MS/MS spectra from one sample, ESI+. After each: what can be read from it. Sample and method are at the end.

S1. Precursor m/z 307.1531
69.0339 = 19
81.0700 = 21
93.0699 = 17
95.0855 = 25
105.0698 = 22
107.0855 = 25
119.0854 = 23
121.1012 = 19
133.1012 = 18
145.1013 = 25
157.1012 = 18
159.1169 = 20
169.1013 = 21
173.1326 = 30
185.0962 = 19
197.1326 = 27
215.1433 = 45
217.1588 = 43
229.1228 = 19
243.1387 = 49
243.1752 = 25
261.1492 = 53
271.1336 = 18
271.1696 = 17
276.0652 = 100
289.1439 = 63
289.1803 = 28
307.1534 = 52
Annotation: C17H23O5+; most likely C17H22O5 as [M+H]+. No structure assigned. (p = 0.75). It comes off at 2.7 min.
Peaks: m/z 69.0339 C4H5O+; m/z 81.0700 C6H9+; m/z 93.0699 C7H9+; m/z 95.0855 C7H11+; m/z 105.0698 C8H9+; m/z 107.0855 C8H11+; m/z 119.0854 C9H11+ loss of C8H12O5; m/z 157.1012 C12H13+ loss of C5H10O5; m/z 169.1013 C13H13+ loss of C4H10O5; m/z 173.1326 C13H17+ loss of C4H6O5; m/z 185.0962 C13H13O+ loss of C4H10O4; m/z 197.1326 C15H17+ loss of C2H6O5; m/z 215.1433 C15H19O+ loss of C2H4O4; m/z 217.1588 C15H21O+ loss of C2H2O4; m/z 229.1228 C15H17O2+ loss of C2H6O3; m/z 243.1387 C16H19O2+ loss of CH2O2 + H2O; m/z 261.1492 C16H21O3+ loss of CH2O2; m/z 271.1336 C17H19O3+ loss of 2 H2O; m/z 289.1439 C17H21O4+ loss of H2O; m/z 307.1534 C17H23O5+ (precursor)

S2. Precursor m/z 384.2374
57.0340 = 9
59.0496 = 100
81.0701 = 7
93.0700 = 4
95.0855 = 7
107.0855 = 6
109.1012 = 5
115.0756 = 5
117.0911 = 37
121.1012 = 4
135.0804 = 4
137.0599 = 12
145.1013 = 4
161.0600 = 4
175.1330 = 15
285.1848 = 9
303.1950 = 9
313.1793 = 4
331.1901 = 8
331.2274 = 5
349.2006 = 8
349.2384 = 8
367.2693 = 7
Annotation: Best ion formula, uncertain: C20H34NO6+. (p = 0.83). It comes off at 2.7 min.
Peaks: m/z 57.0340 C3H5O+; m/z 59.0496 C3H7O+; m/z 81.0701 C6H9+; m/z 93.0700 C7H9+; m/z 95.0855 C7H11+; m/z 107.0855 C8H11+; m/z 109.1012 C8H13+; m/z 115.0756 C6H11O2+; m/z 117.0911 C6H13O2+; m/z 135.0804 C9H11O+; m/z 137.0599 C8H9O2+; m/z 161.0600 C10H9O2+; m/z 175.1330 C9H19O3+; m/z 285.1848 C19H25O2+ loss of CH9NO4; m/z 303.1950 C19H27O3+ loss of CH7NO3; m/z 313.1793 C20H25O3+ loss of H9NO3; m/z 331.1901 C20H27O4+ loss of 2 H2O + NH3; m/z 349.2006 C20H29O5+ loss of H2O + NH3

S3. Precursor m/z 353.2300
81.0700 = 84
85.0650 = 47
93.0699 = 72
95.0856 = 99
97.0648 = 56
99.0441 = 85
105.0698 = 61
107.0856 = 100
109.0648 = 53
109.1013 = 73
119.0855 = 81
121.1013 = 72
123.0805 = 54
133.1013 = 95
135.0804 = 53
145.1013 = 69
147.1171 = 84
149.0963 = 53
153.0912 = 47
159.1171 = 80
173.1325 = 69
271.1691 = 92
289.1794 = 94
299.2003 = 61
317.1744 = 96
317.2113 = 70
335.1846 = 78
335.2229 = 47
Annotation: C20H33O5+; most likely C20H32O5 as [M+H]+. No structure assigned. (p = 0.80). It comes off at 2.7 min.
Peaks: m/z 81.0700 C6H9+; m/z 85.0650 C5H9O+; m/z 93.0699 C7H9+; m/z 95.0856 C7H11+; m/z 97.0648 C6H9O+; m/z 99.0441 C5H7O2+; m/z 105.0698 C8H9+; m/z 107.0856 C8H11+; m/z 109.0648 C7H9O+; m/z 109.1013 C8H13+; m/z 119.0855 C9H11+; m/z 123.0805 C8H11O+; m/z 135.0804 C9H11O+; m/z 149.0963 C10H13O+; m/z 153.0912 C9H13O2+; m/z 173.1325 C13H17+ loss of C7H16O5; m/z 271.1691 C18H23O2+ loss of C2H10O3; m/z 289.1794 C18H25O3+ loss of C2H8O2; m/z 299.2003 C20H27O2+ loss of 3 H2O; m/z 317.2113 C20H29O3+ loss of 2 H2O; m/z 335.2229 C20H31O4+ loss of H2O

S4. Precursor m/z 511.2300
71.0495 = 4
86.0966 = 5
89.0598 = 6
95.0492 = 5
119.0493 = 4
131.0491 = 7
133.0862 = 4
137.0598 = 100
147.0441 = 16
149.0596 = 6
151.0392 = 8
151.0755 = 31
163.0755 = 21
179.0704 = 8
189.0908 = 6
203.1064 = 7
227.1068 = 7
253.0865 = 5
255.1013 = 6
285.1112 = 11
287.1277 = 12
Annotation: Best ion formula, uncertain: C29H35O8+. (p = 0.69). It comes off at 2.7 min.
Peaks: m/z 71.0495 C4H7O+; m/z 95.0492 C6H7O+; m/z 119.0493 C8H7O+; m/z 131.0491 C9H7O+; m/z 137.0598 C8H9O2+; m/z 147.0441 C9H7O2+; m/z 149.0596 C9H9O2+; m/z 151.0392 C8H7O3+; m/z 151.0755 C9H11O2+; m/z 163.0755 C10H11O2+; m/z 179.0704 C10H11O3+; m/z 189.0908 C12H13O2+; m/z 203.1064 C13H15O2+; m/z 227.1068 C15H15O2+; m/z 253.0865 C16H13O3+; m/z 255.1013 C16H15O3+; m/z 285.1112 C17H17O4+; m/z 287.1277 C17H19O4+

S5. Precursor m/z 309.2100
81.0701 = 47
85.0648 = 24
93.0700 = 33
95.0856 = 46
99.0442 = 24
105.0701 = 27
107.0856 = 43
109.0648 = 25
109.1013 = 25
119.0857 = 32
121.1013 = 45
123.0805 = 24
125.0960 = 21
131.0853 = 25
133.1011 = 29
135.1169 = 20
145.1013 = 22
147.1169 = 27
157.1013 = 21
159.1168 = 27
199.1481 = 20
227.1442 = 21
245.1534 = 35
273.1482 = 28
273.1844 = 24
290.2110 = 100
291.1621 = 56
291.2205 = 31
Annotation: Small ions: 135.1169 C10H15+, 119.0857 C9H11+, 109.1013 C8H13+, 109.0648 C7H9O+, 107.0856 C8H11+, 105.0701 C8H9+, 99.0442 C5H7O2+, 95.0856 C7H11+, 93.0700 C7H9+, 85.0648 C5H9O+, 81.0701 C6H9+. It comes off at 2.8 min.

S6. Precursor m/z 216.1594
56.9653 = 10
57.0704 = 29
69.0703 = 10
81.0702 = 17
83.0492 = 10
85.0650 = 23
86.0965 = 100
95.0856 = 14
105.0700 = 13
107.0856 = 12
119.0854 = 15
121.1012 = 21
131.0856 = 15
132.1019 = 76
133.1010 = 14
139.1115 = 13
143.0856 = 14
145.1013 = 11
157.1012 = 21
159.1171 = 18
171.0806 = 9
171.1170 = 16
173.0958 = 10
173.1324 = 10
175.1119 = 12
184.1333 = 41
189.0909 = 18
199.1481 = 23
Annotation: C11H22NO3+; most likely C11H21NO3 as [M+H]+. No structure assigned. (p = 0.81). It comes off at 2.8 min.
Peaks: m/z 57.0704 C4H9+ loss of C7H13NO3; m/z 69.0703 C5H9+ loss of C6H13NO3; m/z 81.0702 C6H9+ loss of C5H13NO3; m/z 83.0492 C5H7O+ loss of C6H15NO2; m/z 85.0650 C5H9O+ loss of C6H13NO2; m/z 86.0965 C5H12N+ loss of C6H10O3; m/z 95.0856 C7H11+ loss of C4H11NO3; m/z 105.0700 C8H9+ loss of C3H13NO3; m/z 107.0856 C8H11+ loss of C3H11NO3; m/z 119.0854 C9H11+ loss of C2H11NO3; m/z 132.1019 C6H14NO2+ loss of C5H8O; m/z 139.1115 C9H15O+ loss of C2H7NO2; m/z 184.1333 C10H18NO2+ loss of CH4O
Structure candidates for C11H21NO3 [M+H]+, most likely first: 13% 4-methyl-2-(2-methylbutanoylamino)pentanoic acid, CCC(C)C(=O)NC(CC(C)C)C(=O)O; 11% 4-methyl-2-(pentanoylamino)pentanoic acid, CCCCC(=O)NC(CC(C)C)C(=O)O (in silico); 3% 4-methyl-2-(3-methylbutanoylamino)pentanoic acid, CC(C)CC(=O)NC(CC(C)C)C(=O)O (in silico); 73% none of these

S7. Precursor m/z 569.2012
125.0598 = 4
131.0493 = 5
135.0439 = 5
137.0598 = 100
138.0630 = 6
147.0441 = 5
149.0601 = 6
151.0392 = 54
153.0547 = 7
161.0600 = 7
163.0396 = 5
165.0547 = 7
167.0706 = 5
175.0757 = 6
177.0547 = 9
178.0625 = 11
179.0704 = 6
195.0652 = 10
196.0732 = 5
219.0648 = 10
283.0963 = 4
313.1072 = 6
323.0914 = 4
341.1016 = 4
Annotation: Best ion formula, uncertain: C30H33O11+. (p = 0.60). It comes off at 2.8 min.
Peaks: m/z 125.0598 C7H9O2+; m/z 131.0493 C9H7O+; m/z 135.0439 C8H7O2+; m/z 137.0598 C8H9O2+; m/z 147.0441 C9H7O2+; m/z 149.0601 C9H9O2+; m/z 151.0392 C8H7O3+; m/z 153.0547 C8H9O3+; m/z 161.0600 C10H9O2+; m/z 163.0396 C9H7O3+; m/z 165.0547 C9H9O3+; m/z 167.0706 C9H11O3+; m/z 175.0757 C11H11O2+; m/z 177.0547 C10H9O3+; m/z 178.0625 C10H10O3+•; m/z 179.0704 C10H11O3+; m/z 195.0652 C10H11O4+; m/z 219.0648 C12H11O4+; m/z 283.0963 C17H15O4+; m/z 313.1072 C18H17O5+; m/z 323.0914 C19H15O5+; m/z 341.1016 C19H17O6+

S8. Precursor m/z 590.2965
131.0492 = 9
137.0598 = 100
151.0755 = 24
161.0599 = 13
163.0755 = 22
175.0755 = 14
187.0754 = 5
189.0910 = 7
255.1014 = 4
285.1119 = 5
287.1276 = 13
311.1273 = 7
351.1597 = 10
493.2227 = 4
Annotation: Best ion formula, uncertain: C31H44NO10+. (p = 0.58). It comes off at 2.8 min.
Peaks: m/z 131.0492 C9H7O+; m/z 137.0598 C8H9O2+; m/z 151.0755 C9H11O2+; m/z 161.0599 C10H9O2+; m/z 163.0755 C10H11O2+; m/z 175.0755 C11H11O2+; m/z 187.0754 C12H11O2+; m/z 189.0910 C12H13O2+; m/z 255.1014 C16H15O3+; m/z 285.1119 C17H17O4+; m/z 287.1276 C17H19O4+; m/z 311.1273 C19H19O4+; m/z 351.1597 C22H23O4+; m/z 493.2227 C29H33O7+ loss of C2H11NO3

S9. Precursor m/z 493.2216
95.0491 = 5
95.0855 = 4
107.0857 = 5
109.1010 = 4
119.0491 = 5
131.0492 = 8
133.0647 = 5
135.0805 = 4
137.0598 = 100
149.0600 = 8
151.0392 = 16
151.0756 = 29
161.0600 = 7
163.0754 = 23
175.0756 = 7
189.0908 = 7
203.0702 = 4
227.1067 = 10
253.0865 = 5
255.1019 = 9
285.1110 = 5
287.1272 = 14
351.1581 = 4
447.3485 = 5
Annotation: Best ion formula, uncertain: C29H33O7+. (p = 0.81). It comes off at 2.8 min.
Peaks: m/z 95.0491 C6H7O+; m/z 95.0855 C7H11+; m/z 107.0857 C8H11+; m/z 109.1010 C8H13+; m/z 119.0491 C8H7O+; m/z 131.0492 C9H7O+; m/z 133.0647 C9H9O+; m/z 135.0805 C9H11O+; m/z 137.0598 C8H9O2+; m/z 149.0600 C9H9O2+; m/z 151.0392 C8H7O3+; m/z 151.0756 C9H11O2+; m/z 161.0600 C10H9O2+; m/z 163.0754 C10H11O2+; m/z 175.0756 C11H11O2+; m/z 189.0908 C12H13O2+; m/z 203.0702 C12H11O3+; m/z 227.1067 C15H15O2+; m/z 253.0865 C16H13O3+; m/z 255.1019 C16H15O3+; m/z 285.1110 C17H17O4+; m/z 287.1272 C17H19O4+; m/z 351.1581 C22H23O4+ loss of C7H10O3

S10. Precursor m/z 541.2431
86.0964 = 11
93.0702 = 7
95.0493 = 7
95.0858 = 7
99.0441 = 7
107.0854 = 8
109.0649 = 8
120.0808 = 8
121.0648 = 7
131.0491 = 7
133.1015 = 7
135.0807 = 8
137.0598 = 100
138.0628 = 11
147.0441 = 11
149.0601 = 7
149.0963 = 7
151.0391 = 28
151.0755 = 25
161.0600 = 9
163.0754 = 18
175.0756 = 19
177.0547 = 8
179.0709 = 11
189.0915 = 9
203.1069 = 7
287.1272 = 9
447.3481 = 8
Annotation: Small ions: 149.0963 C10H13O+, 135.0807 C9H11O+, 120.0808 C8H10N+, 109.0649 C7H9O+, 107.0854 C8H11+, 99.0441 C5H7O2+, 95.0858 C7H11+, 95.0493 C6H7O+, 93.0702 C7H9+, 86.0964 C5H12N+. It comes off at 2.8 min.

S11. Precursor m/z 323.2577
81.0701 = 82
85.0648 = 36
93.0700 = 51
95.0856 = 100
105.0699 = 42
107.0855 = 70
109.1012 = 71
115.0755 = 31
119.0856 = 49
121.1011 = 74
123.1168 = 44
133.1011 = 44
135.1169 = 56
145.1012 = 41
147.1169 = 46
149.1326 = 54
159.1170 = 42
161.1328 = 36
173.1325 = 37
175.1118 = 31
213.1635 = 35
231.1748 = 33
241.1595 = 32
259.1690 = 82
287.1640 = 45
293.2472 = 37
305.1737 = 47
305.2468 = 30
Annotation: C20H35O3+; most likely C20H34O3 as [M+H]+. No structure assigned. (p = 0.83). It comes off at 2.9 min.
Peaks: m/z 81.0701 C6H9+; m/z 85.0648 C5H9O+; m/z 93.0700 C7H9+; m/z 95.0856 C7H11+; m/z 105.0699 C8H9+; m/z 107.0855 C8H11+; m/z 109.1012 C8H13+; m/z 115.0755 C6H11O2+; m/z 119.0856 C9H11+; m/z 123.1168 C9H15+; m/z 135.1169 C10H15+ loss of C10H20O3; m/z 149.1326 C11H17+ loss of C9H18O3; m/z 161.1328 C12H17+ loss of C8H18O3; m/z 173.1325 C13H17+ loss of C7H18O3; m/z 175.1118 C12H15O+ loss of C8H20O2; m/z 293.2472 C19H33O2+ loss of CH2O; m/z 305.2468 C20H33O2+ loss of H2O

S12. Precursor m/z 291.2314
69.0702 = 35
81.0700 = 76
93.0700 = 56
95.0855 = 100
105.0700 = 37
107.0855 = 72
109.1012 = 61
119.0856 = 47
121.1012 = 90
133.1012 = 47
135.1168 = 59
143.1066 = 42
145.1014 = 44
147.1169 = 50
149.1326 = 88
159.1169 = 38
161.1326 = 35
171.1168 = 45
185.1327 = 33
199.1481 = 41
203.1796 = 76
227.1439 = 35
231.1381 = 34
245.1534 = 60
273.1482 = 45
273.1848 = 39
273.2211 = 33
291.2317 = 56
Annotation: Neutral losses: H2O to 273.2211. Ranked ion formulas (unconfirmed): C19H31O2+ (78% of fragment height). If C19H31O2+: fragment formulas: 273.2211 C19H29O+, 203.1796 C15H23+, 161.1326 C12H17+, 149.1326 C11H17+, 143.1066 C8H15O2+, 135.1168 C10H15+, 119.0856 C9H11+, 109.1012 C8H13+, 107.0855 C8H11+, 105.0700 C8H9+, 95.0855 C7H11+, 93.0700 C7H9+, 81.0700 C6H9+, 69.0702 C5H9+. It comes off at 2.9 min.

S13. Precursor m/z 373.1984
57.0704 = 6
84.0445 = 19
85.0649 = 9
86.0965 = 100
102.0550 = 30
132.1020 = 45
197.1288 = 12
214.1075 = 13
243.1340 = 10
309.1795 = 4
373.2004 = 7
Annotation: Small ions: 132.1020 C6H14NO2+, 102.0550 C4H8NO2+, 86.0965 C5H12N+, 85.0649 C5H9O+, 84.0445 C4H6NO+, 57.0704 C4H9+. Possible markers: 86.0965 (leucine or isoleucine immonium), 84.0445 (glutamate or glutamine fragment). Ranked ion formulas (unconfirmed): C17H29N2O7+ (95% of fragment height). It comes off at 2.9 min.

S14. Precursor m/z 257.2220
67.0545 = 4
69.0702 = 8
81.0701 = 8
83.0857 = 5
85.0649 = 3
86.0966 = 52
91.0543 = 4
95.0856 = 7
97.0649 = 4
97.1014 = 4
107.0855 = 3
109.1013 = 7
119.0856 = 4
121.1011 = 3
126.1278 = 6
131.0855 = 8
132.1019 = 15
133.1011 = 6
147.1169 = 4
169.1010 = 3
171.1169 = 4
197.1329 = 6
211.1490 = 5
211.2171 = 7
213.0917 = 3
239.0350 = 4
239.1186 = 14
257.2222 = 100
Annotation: C14H29N2O2+; most likely C14H28N2O2 as [M+H]+. No structure assigned. Likely class: Carboxylic acids and derivatives. (p = 0.89). It comes off at 2.9 min.
Peaks: m/z 67.0545 C5H7+ loss of C9H22N2O2; m/z 69.0702 C5H9+ loss of C9H20N2O2; m/z 81.0701 C6H9+ loss of C8H20N2O2; m/z 83.0857 C6H11+ loss of C8H18N2O2; m/z 85.0649 C5H9O+ loss of C9H20N2O; m/z 86.0966 C5H12N+ loss of C9H17NO2; m/z 91.0543 C7H7+ loss of C7H22N2O2; m/z 95.0856 C7H11+ loss of C7H18N2O2; m/z 97.0649 C6H9O+ loss of C8H20N2O; m/z 97.1014 C7H13+ loss of C7H16N2O2; m/z 107.0855 C8H11+ loss of C6H18N2O2; m/z 109.1013 C8H13+ loss of C6H16N2O2; m/z 119.0856 C9H11+ loss of C5H18N2O2; m/z 126.1278 C8H16N+ loss of C6H13NO2; m/z 132.1019 C6H14NO2+ loss of C8H15N; m/z 211.2171 C13H27N2+ loss of CH2O2; m/z 257.2222 C14H29N2O2+ (precursor)

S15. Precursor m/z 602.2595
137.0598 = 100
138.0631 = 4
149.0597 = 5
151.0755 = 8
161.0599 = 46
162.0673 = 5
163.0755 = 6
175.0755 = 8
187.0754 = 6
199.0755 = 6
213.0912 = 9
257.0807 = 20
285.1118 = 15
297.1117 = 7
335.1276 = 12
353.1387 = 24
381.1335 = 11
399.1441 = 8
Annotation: Best ion formula, uncertain: C31H40NO11+. (p = 0.59). It comes off at 2.9 min.
Peaks: m/z 137.0598 C8H9O2+; m/z 149.0597 C9H9O2+; m/z 151.0755 C9H11O2+; m/z 161.0599 C10H9O2+; m/z 163.0755 C10H11O2+; m/z 175.0755 C11H11O2+; m/z 187.0754 C12H11O2+; m/z 199.0755 C13H11O2+; m/z 213.0912 C14H13O2+; m/z 257.0807 C15H13O4+; m/z 285.1118 C17H17O4+; m/z 297.1117 C18H17O4+; m/z 335.1276 C21H19O4+; m/z 353.1387 C21H21O5+; m/z 381.1335 C22H21O6+; m/z 399.1441 C22H23O7+
Structure candidates for C31H36O11 [M+NH4]+, most likely first: 20% buddlenol B, COc1cc(C(O)C(CO)Oc2c(OC)cc(C3Oc4c(OC)cc(C=CCO)cc4C3CO)cc2OC)ccc1O; 4% Hedyotol C, COc1cc(C(O)C(CO)Oc2c(OC)cc(C3OCC4C(c5ccc(O)c(OC)c5)OCC34)cc2OC)ccc1O; 76% none of these

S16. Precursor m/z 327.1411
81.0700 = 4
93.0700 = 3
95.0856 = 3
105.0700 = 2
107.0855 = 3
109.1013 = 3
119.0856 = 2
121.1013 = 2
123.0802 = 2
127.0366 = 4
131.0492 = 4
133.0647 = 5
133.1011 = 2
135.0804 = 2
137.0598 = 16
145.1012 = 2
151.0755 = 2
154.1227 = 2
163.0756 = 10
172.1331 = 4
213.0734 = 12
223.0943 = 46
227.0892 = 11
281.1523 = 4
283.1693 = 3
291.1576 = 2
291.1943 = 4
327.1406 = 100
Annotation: C14H24NaO7+; most likely C14H24O7 as [M+Na]+. No structure assigned. A better scan would help confirm this. (p = 0.90). It comes off at 2.9 min.
Peaks: m/z 81.0700 C6H9+; m/z 93.0700 C7H9+; m/z 95.0856 C7H11+; m/z 105.0700 C8H9+; m/z 107.0855 C8H11+; m/z 109.1013 C8H13+; m/z 119.0856 C9H11+; m/z 123.0802 C8H11O+; m/z 127.0366 C4H8NaO3+; m/z 131.0492 C9H7O+ loss of C5H17NaO6; m/z 133.0647 C9H9O+ loss of C5H15NaO6; m/z 135.0804 C9H11O+ loss of C5H13NaO6; m/z 137.0598 C8H9O2+ loss of C6H15NaO5; m/z 151.0755 C9H11O2+ loss of C5H13NaO5; m/z 163.0756 C10H11O2+ loss of C4H13NaO5; m/z 213.0734 C8H14NaO5+ loss of C6H10O2; m/z 223.0943 C10H16NaO4+ loss of C4H8O3; m/z 227.0892 C9H16NaO5+ loss of C5H8O2; m/z 327.1406 C14H24NaO7+ (precursor)
Structure candidates for C14H24O7 [M+Na]+, most likely first: 21% CCOC(=O)CC(C)OC(=O)CC(C)OC(=O)CC(C)O; 3% 6-[4-(4-hydroxybutanoyloxy)butanoyloxy]hexanoic acid, O=C(O)CCCCCOC(=O)CCCOC(=O)CCCO; 76% none of these

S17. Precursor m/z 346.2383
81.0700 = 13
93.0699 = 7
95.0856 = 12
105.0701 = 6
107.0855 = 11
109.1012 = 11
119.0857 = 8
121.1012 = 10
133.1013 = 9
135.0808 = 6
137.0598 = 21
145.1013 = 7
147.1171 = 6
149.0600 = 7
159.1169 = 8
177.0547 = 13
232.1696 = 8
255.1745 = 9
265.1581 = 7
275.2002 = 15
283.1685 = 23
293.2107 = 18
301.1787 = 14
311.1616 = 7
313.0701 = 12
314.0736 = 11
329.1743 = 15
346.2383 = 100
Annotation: Best ion formula, uncertain: C21H32NO3+. (p = 0.61). It comes off at 3.0 min.
Peaks: m/z 81.0700 C6H9+; m/z 93.0699 C7H9+; m/z 95.0856 C7H11+; m/z 105.0701 C8H9+; m/z 107.0855 C8H11+; m/z 109.1012 C8H13+; m/z 119.0857 C9H11+; m/z 135.0808 C9H11O+; m/z 137.0598 C8H9O2+; m/z 149.0600 C9H9O2+ loss of C12H23NO; m/z 177.0547 C10H9O3+ loss of C11H23N; m/z 232.1696 C15H22NO+ loss of C6H10O2; m/z 255.1745 C18H23O+ loss of C3H9NO2; m/z 265.1581 C19H21O+ loss of C2H11NO2; m/z 275.2002 C18H27O2+ loss of C3H5NO; m/z 283.1685 C19H23O2+ loss of C2H9NO; m/z 293.2107 C18H29O3+ loss of C3H3N; m/z 301.1787 C19H25O3+ loss of C2H7N; m/z 346.2383 C21H32NO3+ (precursor)

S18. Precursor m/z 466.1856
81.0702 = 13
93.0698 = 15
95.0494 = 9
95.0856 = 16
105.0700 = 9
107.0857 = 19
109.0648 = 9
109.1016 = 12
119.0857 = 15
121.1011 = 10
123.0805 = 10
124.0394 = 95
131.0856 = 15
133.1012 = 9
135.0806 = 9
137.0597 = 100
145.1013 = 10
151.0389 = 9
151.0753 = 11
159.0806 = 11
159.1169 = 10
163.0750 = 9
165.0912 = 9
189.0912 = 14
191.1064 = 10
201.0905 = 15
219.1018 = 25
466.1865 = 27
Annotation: Ranked ion formulas (unconfirmed): C26H28NO7+ (100% of fragment height). If C26H28NO7+: fragment formulas: 219.1018 C13H15O3+, 201.0905 C13H13O2+, 191.1064 C12H15O2+, 189.0912 C12H13O2+, 165.0912 C10H13O2+, 163.0750 C10H11O2+, 159.0806 C11H11O+, 151.0753 C9H11O2+, 151.0389 C8H7O3+, 137.0597 C8H9O2+, 135.0806 C9H11O+, 124.0394 C6H6NO2+, 123.0805 C8H11O+, 119.0857 C9H11+, 109.1016 C8H13+, 109.0648 C7H9O+, 107.0857 C8H11+, 105.0700 C8H9+, 95.0856 C7H11+, 95.0494 C6H7O+, 93.0698 C7H9+, 81.0702 C6H9+. It comes off at 3.0 min.

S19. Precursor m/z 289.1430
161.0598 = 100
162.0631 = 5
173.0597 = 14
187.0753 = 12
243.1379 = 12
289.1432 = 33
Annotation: [M+H]+ of C17H20O4; best candidate, uncertain: CC1(C(=O)O)CCCC2(C)c3ccc(O)cc3C(=O)CC12. Likely class: Prenol lipids. (p = 0.66). It comes off at 3.1 min.
Peaks: m/z 161.0598 C10H9O2+ loss of C7H12O2; m/z 173.0597 C11H9O2+ loss of C6H12O2; m/z 187.0753 C12H11O2+ loss of C5H10O2; m/z 243.1379 C16H19O2+ loss of CH2O2; m/z 289.1432 C17H21O4+ (precursor)
Structure candidates for C17H20O4 [M+H]+, most likely first: 66% CC1(C(=O)O)CCCC2(C)c3ccc(O)cc3C(=O)CC12; 3% CC1(C(=O)O)CCCC2(C)c3cc(O)ccc3C(=O)CC12 (in silico); 31% none of these

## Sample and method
Source given for the study: environmental samples
Mass spectrometer: Q Exactive
Preparation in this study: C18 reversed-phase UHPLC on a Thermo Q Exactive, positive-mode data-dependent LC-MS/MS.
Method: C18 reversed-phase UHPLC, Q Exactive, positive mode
Data set: EMP 500 Metabolomics
